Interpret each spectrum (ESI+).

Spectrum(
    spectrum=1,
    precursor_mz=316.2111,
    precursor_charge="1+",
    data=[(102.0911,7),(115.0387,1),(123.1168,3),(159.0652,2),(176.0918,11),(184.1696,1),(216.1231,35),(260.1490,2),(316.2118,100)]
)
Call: Tentatively COC(=O)CCC(=O)OCCN1C(C)(C)CC(O)CC1(C)C (C16H29NO5, [M+H]+). RT 188 s.
Chance of each structure for C16H29NO5 [M+H]+: COC(=O)CCC(=O)OCCN1C(C)(C)CC(O)CC1(C)C, p=0.65; C=C(CC(=O)OC)OOCCN1C(C)(C)CC(O)CC1(C)C, p=0.06; COC(=O)CCC(=O)OCCN1C(C)(C)CCC(O)C1(C)C, p=0.03; none of these, p=0.26
Peak formulas, by exact mass: 102.0911 C5H12NO+; 123.1168 C9H15+; 159.0652 C7H11O4+; 176.0918 C7H14NO4+; 216.1231 C10H18NO4+; 260.1490 C12H22NO5+ loss of C4H8; 316.2118 C16H30NO5+ precursor

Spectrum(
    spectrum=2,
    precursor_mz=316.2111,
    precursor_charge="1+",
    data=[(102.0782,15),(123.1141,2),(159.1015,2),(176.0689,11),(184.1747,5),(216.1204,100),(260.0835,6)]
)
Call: Composition C16H30NO5+; not identified further. A better scan would help confirm this. Much of the strong signal is not assigned to this ion. RT 189 s.

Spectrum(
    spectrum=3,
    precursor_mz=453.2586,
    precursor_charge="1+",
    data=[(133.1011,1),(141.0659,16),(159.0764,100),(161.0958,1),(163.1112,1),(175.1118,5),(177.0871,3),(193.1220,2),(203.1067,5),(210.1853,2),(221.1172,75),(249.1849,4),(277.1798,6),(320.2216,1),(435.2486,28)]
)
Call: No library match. Candidate ion formulas, none certain: C23H37N2O7+ (score 0.77, explains 100%). Top candidate: [M+H]+ of C23H36N2O7. Under C23H37N2O7+: fragment formulas: 435.2486 C23H35N2O6+, 277.1798 C17H25O3+, 221.1172 C13H17O3+, 203.1067 C13H15O2+, 175.1118 C12H15O+, 159.0764 C6H11N2O3+, 141.0659 C6H9N2O2+. Precursor loses H2O to 435.2486. RT 189 s.

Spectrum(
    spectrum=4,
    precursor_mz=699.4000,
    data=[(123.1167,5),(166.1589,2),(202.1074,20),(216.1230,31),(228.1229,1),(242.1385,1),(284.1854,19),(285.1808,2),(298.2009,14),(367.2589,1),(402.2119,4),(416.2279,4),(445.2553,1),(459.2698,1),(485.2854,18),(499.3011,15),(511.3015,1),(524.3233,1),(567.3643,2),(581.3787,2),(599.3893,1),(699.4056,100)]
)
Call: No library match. Formula: undetermined. Low-mass fragments fit 166.1589 C11H20N+, 123.1167 C9H15+. RT 193 s.

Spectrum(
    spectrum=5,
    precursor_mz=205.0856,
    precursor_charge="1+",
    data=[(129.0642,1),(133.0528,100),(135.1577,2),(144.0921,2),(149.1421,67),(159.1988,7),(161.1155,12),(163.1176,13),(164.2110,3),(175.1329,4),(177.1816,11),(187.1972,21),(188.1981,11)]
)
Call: Tentative composition C12H13O3+. A better scan would help confirm this. Much of the strong signal is not assigned to this ion. RT 198 s.

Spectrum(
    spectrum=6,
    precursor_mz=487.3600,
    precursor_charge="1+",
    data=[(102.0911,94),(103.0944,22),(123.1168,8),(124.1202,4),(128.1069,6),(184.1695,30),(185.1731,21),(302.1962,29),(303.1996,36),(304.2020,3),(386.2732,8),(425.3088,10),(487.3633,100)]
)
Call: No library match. Formula: undetermined. Low-mass fragments fit 128.1069 C7H14NO+, 123.1168 C9H15+, 102.0911 C5H12NO+. RT 201 s.

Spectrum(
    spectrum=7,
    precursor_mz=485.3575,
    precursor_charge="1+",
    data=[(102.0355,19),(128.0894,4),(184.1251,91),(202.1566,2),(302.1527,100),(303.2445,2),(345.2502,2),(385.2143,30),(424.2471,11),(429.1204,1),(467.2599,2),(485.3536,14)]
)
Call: Tentative composition C26H49N2O6+. A better scan would help confirm this. Much of the strong signal is not assigned to this ion. RT 203 s.

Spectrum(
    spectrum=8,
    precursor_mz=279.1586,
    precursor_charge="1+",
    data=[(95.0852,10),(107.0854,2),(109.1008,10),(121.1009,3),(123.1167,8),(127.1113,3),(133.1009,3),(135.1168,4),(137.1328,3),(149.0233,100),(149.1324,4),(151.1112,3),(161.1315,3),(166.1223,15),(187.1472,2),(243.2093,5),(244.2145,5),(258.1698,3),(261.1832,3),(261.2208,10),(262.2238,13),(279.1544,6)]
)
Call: C16H23O4+; most likely C16H22O4 as [M+H]+. No structure assigned. Class: Benzene and substituted derivatives. RT 203 s.
Chance of each structure for C16H22O4 [M+H]+: Dibutyl phthalate, CCCCOC(=O)c1ccccc1C(=O)OCCCC, p=0.30; Diisobutyl phthalate, CC(C)COC(=O)c1ccccc1C(=O)OCC(C)C, p=0.07; MEHP, CCCCC(CC)COC(=O)c1ccccc1C(=O)O, p=0.05; none of these, p=0.58
Peak formulas, by exact mass: 95.0852 C7H11+; 109.1008 C8H13+; 123.1167 C9H15+; 135.1168 C10H15+; 149.0233 C8H5O3+; 149.1324 C11H17+

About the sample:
Species: Homo sapiens
MS platform: LTQ Velos ETD
This injection: material: cerebrospinal fluid; method: lipidomics LC-MS/MS positive mode; clinical group: reference population (no known metabolic disease)
Project: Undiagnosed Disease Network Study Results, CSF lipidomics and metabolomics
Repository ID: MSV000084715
